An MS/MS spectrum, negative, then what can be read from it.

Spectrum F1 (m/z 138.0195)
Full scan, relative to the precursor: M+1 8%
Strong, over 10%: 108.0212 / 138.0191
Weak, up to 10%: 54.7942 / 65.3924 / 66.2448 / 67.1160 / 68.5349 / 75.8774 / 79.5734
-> Likely formula C6H5NO3 ([M-H]-, ion C6H4NO3-). Retention 974 s. CE 35.

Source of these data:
Source: Vibrio cholerae
Instrument: Thermo Fusion Orbitrap
Study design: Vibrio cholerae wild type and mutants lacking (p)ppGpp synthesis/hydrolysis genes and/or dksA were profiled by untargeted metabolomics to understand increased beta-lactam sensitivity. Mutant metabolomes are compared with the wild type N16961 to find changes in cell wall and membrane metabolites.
Strain: N16961 background
Genotype: wild type
Method: hilic neg
Material: bacterial cells
Run details: sample source: Bacterial origin
Study: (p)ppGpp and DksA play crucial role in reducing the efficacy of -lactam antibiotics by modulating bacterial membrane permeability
